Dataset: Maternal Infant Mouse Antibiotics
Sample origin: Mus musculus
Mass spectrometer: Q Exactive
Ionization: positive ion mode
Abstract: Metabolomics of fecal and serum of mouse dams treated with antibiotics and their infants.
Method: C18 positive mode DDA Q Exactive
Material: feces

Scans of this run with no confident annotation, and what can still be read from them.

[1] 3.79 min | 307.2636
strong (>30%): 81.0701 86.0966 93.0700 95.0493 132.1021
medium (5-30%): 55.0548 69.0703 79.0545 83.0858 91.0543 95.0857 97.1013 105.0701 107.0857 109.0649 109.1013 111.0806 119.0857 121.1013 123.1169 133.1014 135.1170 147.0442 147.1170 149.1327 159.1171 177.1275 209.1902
Fragments with one fitting formula: 149.1327 C11H17+, 147.1170 C11H15+, 135.1170 C10H15+, 133.1014 C10H13+, 123.1169 C9H15+, 119.0857 C9H11+, 111.0806 C7H11O+, 109.1013 C8H13+, 109.0649 C7H9O+, 107.0857 C8H11+, 105.0701 C8H9+, 97.1013 C7H13+, 95.0857 C7H11+, 95.0493 C6H7O+, 93.0700 C7H9+, 91.0543 C7H7+, 86.0966 C5H12N+, 83.0858 C6H11+, 81.0701 C6H9+, 79.0545 C6H7+, 69.0703 C5H9+, 55.0548 C4H7+.

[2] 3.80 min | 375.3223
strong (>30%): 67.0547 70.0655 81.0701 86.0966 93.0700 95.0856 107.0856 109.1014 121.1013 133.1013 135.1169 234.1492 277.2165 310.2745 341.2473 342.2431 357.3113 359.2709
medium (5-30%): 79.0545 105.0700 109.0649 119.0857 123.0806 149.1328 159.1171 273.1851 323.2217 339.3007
Best ion formula, uncertain: C20H43N2O4+. This scan alone may not settle the call.
Fragment ions: m/z 67.0547 C5H7+ | m/z 70.0655 C4H8N+ | m/z 79.0545 C6H7+ | m/z 81.0701 C6H9+ | m/z 86.0966 C5H12N+ | m/z 93.0700 C7H9+ | m/z 95.0856 C7H11+ | m/z 105.0700 C8H9+ | m/z 107.0856 C8H11+ | m/z 109.0649 C7H9O+ | m/z 109.1014 C8H13+ | m/z 119.0857 C9H11+ | m/z 123.0806 C8H11O+ | m/z 133.1013 C10H13+ | m/z 135.1169 C10H15+ | m/z 149.1328 C11H17+ | m/z 159.1171 C12H15+ | m/z 310.2745 C19H36NO2+ (loss of CH7NO2) | m/z 339.3007 C20H39N2O2+ (loss of 2 H2O) | m/z 357.3113 C20H41N2O3+ (loss of H2O)

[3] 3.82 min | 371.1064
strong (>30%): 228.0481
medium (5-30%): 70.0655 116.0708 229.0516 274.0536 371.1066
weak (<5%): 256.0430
Best ion formula, uncertain: C19H19N2O4S+.
Fragment ions: m/z 70.0655 C4H8N+ | m/z 116.0708 C5H10NO2+ | m/z 228.0481 C13H10NOS+ (loss of C6H9NO3) | m/z 256.0430 C14H10NO2S+ (loss of C5H9NO2) | m/z 274.0536 C14H12NO3S+ (loss of C5H7NO) | m/z 371.1066 C19H19N2O4S+ (precursor)

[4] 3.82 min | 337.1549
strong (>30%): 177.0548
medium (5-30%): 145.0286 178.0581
Likely COc1cc(C=CC(=O)NCCc2c[nH]c3ccccc23)ccc1O (C20H20N2O3, [M+H]+).
Fragment ions: m/z 145.0286 C9H5O2+ (loss of C11H16N2O) | m/z 177.0548 C10H9O3+ feruloyl acylium
Structure candidates for C20H20N2O3 [M+H]+, most likely first: 76% COc1cc(C=CC(=O)NCCc2c[nH]c3ccccc23)ccc1O | 24% none of these

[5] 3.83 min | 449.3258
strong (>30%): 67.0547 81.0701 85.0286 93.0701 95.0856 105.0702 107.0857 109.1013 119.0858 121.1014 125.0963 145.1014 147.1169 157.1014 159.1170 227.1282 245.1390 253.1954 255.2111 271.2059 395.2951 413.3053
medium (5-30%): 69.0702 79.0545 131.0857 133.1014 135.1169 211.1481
Neutral losses: 2 H2O to 413.3053, 3 H2O to 395.2951. Fragments with one fitting formula: 159.1170 C12H15+, 157.1014 C12H13+, 147.1169 C11H15+, 145.1014 C11H13+, 135.1169 C10H15+, 133.1014 C10H13+, 131.0857 C10H11+, 125.0963 C8H13O+, 119.0858 C9H11+, 109.1013 C8H13+, 107.0857 C8H11+, 105.0702 C8H9+, 95.0856 C7H11+, 93.0701 C7H9+, 85.0286 C4H5O2+, 81.0701 C6H9+, 79.0545 C6H7+, 69.0702 C5H9+, 67.0547 C5H7+.

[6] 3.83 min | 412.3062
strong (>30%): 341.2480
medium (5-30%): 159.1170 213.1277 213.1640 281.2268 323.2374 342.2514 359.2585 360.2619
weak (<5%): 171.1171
[M+NH4]+ of C23H38O5; best candidate, uncertain: Norcholic acid, CC(CC(=O)O)C1CCC2C3C(O)CC4CC(O)CCC4(C)C3CC(O)C12C. Class: Steroids and steroid derivatives.
Fragment ions: m/z 159.1170 C12H15+ | m/z 171.1171 C13H15+ | m/z 213.1277 C15H17O+ (loss of C8H25NO4) | m/z 213.1640 C16H21+ (loss of C7H21NO5) | m/z 281.2268 C21H29+ (loss of C2H13NO5) | m/z 323.2374 C23H31O+ (loss of H11NO4) | m/z 341.2480 C23H33O2+ (loss of H9NO3) | m/z 359.2585 C23H35O3+ (loss of 2 H2O + NH3)
Structure candidates for C23H38O5 [M+NH4]+, most likely first: 53% Norcholic acid, CC(CC(=O)O)C1CCC2C3C(O)CC4CC(O)CCC4(C)C3CC(O)C12C | 8% CC(CCC(=O)O)C1CCC2C1C(O)CC1C2C(O)CC2CC(O)CCC21C | 5% CC(CCC(=O)O)C1CCC2C3C(O)CC4CC(O)CCC4C3CC(O)C12C | 4% Noravicholic acid, CC(CC(=O)O)C1C(O)CC2C3C(O)CC4CC(O)CCC4(C)C3CCC21C | 4% CC(CCC(=O)O)C1C(O)CC2C1CCC1C2C(O)CC2CC(O)CCC21C | 26% none of these

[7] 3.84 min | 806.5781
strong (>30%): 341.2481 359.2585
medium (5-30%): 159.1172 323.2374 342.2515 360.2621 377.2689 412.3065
[2M+NH4]+ of C23H38O5; probably Norcholic acid, CC(CC(=O)O)C1CCC2C3C(O)CC4CC(O)CCC4(C)C3CC(O)C12C or a near isomer. Class: Steroids and steroid derivatives. Another ion of the same compound would help confirm this.
Fragment ions: m/z 159.1172 C12H15+ | m/z 323.2374 C23H31O+ | m/z 341.2481 C23H33O2+ | m/z 359.2585 C23H35O3+ | m/z 377.2689 C23H37O4+ | m/z 412.3065 C23H42NO5+

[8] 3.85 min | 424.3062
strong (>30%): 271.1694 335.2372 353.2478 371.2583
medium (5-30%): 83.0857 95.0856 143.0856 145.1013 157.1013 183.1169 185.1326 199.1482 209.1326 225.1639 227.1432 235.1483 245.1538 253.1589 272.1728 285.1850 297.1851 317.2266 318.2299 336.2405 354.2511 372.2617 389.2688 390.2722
[M+NH4]+ of C24H38O5; best candidate, uncertain: 7-Ketodeoxycholic acid, CC(CCC(=O)O)C1CCC2C3C(=O)CC4CC(O)CCC4(C)C3CC(O)C12C. Class: Steroids and steroid derivatives.
Fragment ions: m/z 83.0857 C6H11+ | m/z 95.0856 C7H11+ | m/z 143.0856 C11H11+ | m/z 145.1013 C11H13+ | m/z 157.1013 C12H13+ | m/z 183.1169 C14H15+ | m/z 185.1326 C14H17+ | m/z 199.1482 C15H19+ | m/z 209.1326 C16H17+ | m/z 225.1639 C17H21+ (loss of C7H21NO5) | m/z 227.1432 C16H19O+ (loss of C8H23NO4) | m/z 335.2372 C24H31O+ (loss of H11NO4) | m/z 353.2478 C24H33O2+ (loss of H9NO3) | m/z 371.2583 C24H35O3+ (loss of 2 H2O + NH3) | m/z 389.2688 C24H37O4+ (loss of H2O + NH3)
Structure candidates for C24H38O5 [M+NH4]+, most likely first: 67% 7-Ketodeoxycholic acid, CC(CCC(=O)O)C1CCC2C3C(=O)CC4CC(O)CCC4(C)C3CC(O)C12C | 33% none of these

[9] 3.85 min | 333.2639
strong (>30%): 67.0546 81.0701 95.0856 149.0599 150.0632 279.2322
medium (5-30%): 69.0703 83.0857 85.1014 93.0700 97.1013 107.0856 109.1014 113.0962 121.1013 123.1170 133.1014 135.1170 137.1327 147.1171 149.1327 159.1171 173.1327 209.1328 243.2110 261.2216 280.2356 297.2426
[M+H]+ of C18H36O5; a weak lead is 9,10,11-trihydroxyoctadecanoic acid, CCCCCCCC(O)C(O)C(O)CCCCCCCC(=O)O or something close to it. Class: Fatty Acyls.
Fragment ions: m/z 67.0546 C5H7+ | m/z 69.0703 C5H9+ | m/z 81.0701 C6H9+ | m/z 83.0857 C6H11+ | m/z 85.1014 C6H13+ | m/z 93.0700 C7H9+ | m/z 95.0856 C7H11+ | m/z 97.1013 C7H13+ | m/z 107.0856 C8H11+ | m/z 109.1014 C8H13+ | m/z 113.0962 C7H13O+ | m/z 123.1170 C9H15+ | m/z 133.1014 C10H13+ | m/z 135.1170 C10H15+ (loss of C8H22O5) | m/z 137.1327 C10H17+ (loss of C8H20O5) | m/z 147.1171 C11H15+ (loss of C7H22O5) | m/z 149.1327 C11H17+ (loss of C7H20O5) | m/z 159.1171 C12H15+ (loss of C6H22O5) | m/z 173.1327 C13H17+ (loss of C5H20O5) | m/z 243.2110 C18H27+ (loss of H10O5) | m/z 261.2216 C18H29O+ (loss of H8O4) | m/z 279.2322 C18H31O2+ (loss of 3 H2O) | m/z 297.2426 C18H33O3+ (loss of 2 H2O)
Structure candidates for C18H36O5 [M+H]+, most likely first: 12% 9,10,11-trihydroxyoctadecanoic acid, CCCCCCCC(O)C(O)C(O)CCCCCCCC(=O)O | 5% Isophloionolic acid, O=C(O)CCCCCCCC(O)C(O)CCCCCCCCO | 3% 9,10,12-trihydroxyoctadecanoic acid, CCCCCCC(O)CC(O)C(O)CCCCCCCC(=O)O | 80% none of these

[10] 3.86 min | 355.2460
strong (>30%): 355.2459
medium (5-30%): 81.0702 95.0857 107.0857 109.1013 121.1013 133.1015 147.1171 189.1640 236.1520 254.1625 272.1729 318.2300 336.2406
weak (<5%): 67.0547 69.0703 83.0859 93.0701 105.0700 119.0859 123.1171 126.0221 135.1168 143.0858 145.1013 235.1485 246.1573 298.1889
Fragments with one fitting formula: 147.1171 C11H15+, 145.1013 C11H13+, 143.0858 C11H11+, 135.1168 C10H15+, 133.1015 C10H13+, 123.1171 C9H15+, 119.0859 C9H11+, 109.1013 C8H13+, 107.0857 C8H11+, 105.0700 C8H9+, 95.0857 C7H11+, 93.0701 C7H9+, 83.0859 C6H11+, 81.0702 C6H9+, 69.0703 C5H9+, 67.0547 C5H7+.

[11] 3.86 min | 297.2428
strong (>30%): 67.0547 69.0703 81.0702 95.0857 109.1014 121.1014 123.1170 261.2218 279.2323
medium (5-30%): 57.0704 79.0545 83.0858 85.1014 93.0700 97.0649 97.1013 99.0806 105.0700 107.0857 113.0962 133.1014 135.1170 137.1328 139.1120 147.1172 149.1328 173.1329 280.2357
Tentatively the lipid FA 18:1;O2 (C18H34O4, [M+H-H2O]+).
Fragment ions: m/z 57.0704 C4H9+ | m/z 67.0547 C5H7+ | m/z 69.0703 C5H9+ | m/z 79.0545 C6H7+ | m/z 81.0702 C6H9+ | m/z 83.0858 C6H11+ | m/z 85.1014 C6H13+ | m/z 93.0700 C7H9+ | m/z 95.0857 C7H11+ | m/z 97.0649 C6H9O+ | m/z 97.1013 C7H13+ | m/z 99.0806 C6H11O+ (loss of C12H22O2) | m/z 105.0700 C8H9+ (loss of C10H24O3) | m/z 107.0857 C8H11+ (loss of C10H22O3) | m/z 109.1014 C8H13+ (loss of C10H20O3) | m/z 113.0962 C7H13O+ (loss of C11H20O2) | m/z 123.1170 C9H15+ (loss of C9H18O3) | m/z 133.1014 C10H13+ (loss of C8H20O3) | m/z 135.1170 C10H15+ (loss of C8H18O3) | m/z 137.1328 C10H17+ (loss of C8H16O3) | m/z 139.1120 C9H15O+ (loss of C9H18O2) | m/z 147.1172 C11H15+ (loss of C7H18O3) | m/z 149.1328 C11H17+ (loss of C7H16O3) | m/z 261.2218 C18H29O+ (loss of 2 H2O) | m/z 279.2323 C18H31O2+ (loss of H2O)

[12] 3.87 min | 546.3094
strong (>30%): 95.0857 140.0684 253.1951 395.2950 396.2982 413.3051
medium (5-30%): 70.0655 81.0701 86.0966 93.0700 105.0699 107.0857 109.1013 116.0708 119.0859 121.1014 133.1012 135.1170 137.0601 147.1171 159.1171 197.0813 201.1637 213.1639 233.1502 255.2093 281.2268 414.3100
Best ion formula, uncertain: C27H48NO8S+. Class: Steroids and steroid derivatives.
Fragment ions: m/z 81.0701 C6H9+ | m/z 93.0700 C7H9+ | m/z 95.0857 C7H11+ | m/z 105.0699 C8H9+ | m/z 107.0857 C8H11+ | m/z 109.1013 C8H13+ | m/z 119.0859 C9H11+ | m/z 133.1012 C10H13+ | m/z 135.1170 C10H15+ | m/z 137.0601 C8H9O2+ | m/z 147.1171 C11H15+ | m/z 159.1171 C12H15+ | m/z 197.0813 C10H13O4+ | m/z 201.1637 C15H21+ | m/z 213.1639 C16H21+ | m/z 253.1951 C19H25+ | m/z 281.2268 C21H29+

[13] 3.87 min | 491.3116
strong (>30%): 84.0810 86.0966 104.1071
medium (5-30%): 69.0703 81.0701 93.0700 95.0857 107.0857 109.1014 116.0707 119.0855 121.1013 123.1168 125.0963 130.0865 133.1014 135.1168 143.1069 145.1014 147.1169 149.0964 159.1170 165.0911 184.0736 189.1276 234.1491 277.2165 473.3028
Best ion formula, uncertain: C27H43N2O6+. This scan alone may not settle the call.
Fragment ions: m/z 69.0703 C5H9+ | m/z 81.0701 C6H9+ | m/z 84.0810 C5H10N+ | m/z 86.0966 C5H12N+ | m/z 93.0700 C7H9+ | m/z 95.0857 C7H11+ | m/z 104.1071 C5H14NO+ | m/z 107.0857 C8H11+ | m/z 109.1014 C8H13+ | m/z 116.0707 C5H10NO2+ | m/z 119.0855 C9H11+ | m/z 123.1168 C9H15+ | m/z 125.0963 C8H13O+ | m/z 130.0865 C6H12NO2+ | m/z 133.1014 C10H13+ | m/z 135.1168 C10H15+ | m/z 143.1069 C8H15O2+ | m/z 145.1014 C11H13+ | m/z 147.1169 C11H15+ | m/z 149.0964 C10H13O+ | m/z 159.1170 C12H15+ | m/z 165.0911 C10H13O2+ | m/z 184.0736 C9H12O4+• | m/z 189.1276 C13H17O+ | m/z 234.1491 C14H20NO2+ | m/z 277.2165 C18H29O2+ | m/z 473.3028 C27H41N2O5+ (loss of H2O)

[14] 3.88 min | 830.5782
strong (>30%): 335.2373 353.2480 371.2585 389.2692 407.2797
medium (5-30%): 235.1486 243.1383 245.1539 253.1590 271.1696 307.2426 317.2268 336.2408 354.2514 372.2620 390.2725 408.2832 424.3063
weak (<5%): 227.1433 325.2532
[2M+NH4]+ of C24H38O5; probably 3-Dehydrocholic acid, CC(CCC(=O)O)C1CCC2C3C(O)CC4CC(=O)CCC4(C)C3CC(O)C12C or a near isomer. Another ion of the same compound would help confirm this.
Fragment ions: m/z 227.1433 C16H19O+ | m/z 235.1486 C18H19+ | m/z 243.1383 C16H19O2+ | m/z 245.1539 C16H21O2+ | m/z 253.1590 C18H21O+ | m/z 271.1696 C18H23O2+ | m/z 307.2426 C23H31+ | m/z 317.2268 C24H29+ | m/z 325.2532 C23H33O+ | m/z 335.2373 C24H31O+ | m/z 353.2480 C24H33O2+ | m/z 371.2585 C24H35O3+ | m/z 389.2692 C24H37O4+ | m/z 407.2797 C24H39O5+ | m/z 424.3063 C24H42NO5+

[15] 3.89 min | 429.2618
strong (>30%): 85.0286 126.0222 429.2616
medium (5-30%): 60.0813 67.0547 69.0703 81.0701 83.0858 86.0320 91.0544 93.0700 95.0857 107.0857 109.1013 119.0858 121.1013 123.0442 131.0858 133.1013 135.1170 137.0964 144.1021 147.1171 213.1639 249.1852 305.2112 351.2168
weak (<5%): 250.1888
[M+Na]+ of C24H38O5; best candidate, uncertain: 7-Ketodeoxycholic acid, CC(CCC(=O)O)C1CCC2C3C(=O)CC4CC(O)CCC4(C)C3CC(O)C12C. Another ion of the same compound would help confirm this.
Fragment ions: m/z 67.0547 C5H7+ | m/z 69.0703 C5H9+ | m/z 81.0701 C6H9+ | m/z 83.0858 C6H11+ | m/z 85.0286 C4H5O2+ | m/z 91.0544 C7H7+ | m/z 93.0700 C7H9+ | m/z 95.0857 C7H11+ | m/z 107.0857 C8H11+ | m/z 109.1013 C8H13+ | m/z 119.0858 C9H11+ | m/z 123.0442 C7H7O2+ | m/z 131.0858 C10H11+ | m/z 133.1013 C10H13+ | m/z 135.1170 C10H15+ | m/z 137.0964 C9H13O+ | m/z 147.1171 C11H15+ | m/z 213.1639 C16H21+ | m/z 249.1852 C16H25O2+ (loss of C8H13NaO3) | m/z 305.2112 C19H29O3+ (loss of C5H9NaO2) | m/z 351.2168 C20H31O5+ (loss of C4H7Na) | m/z 429.2616 C24H38NaO5+ (precursor)
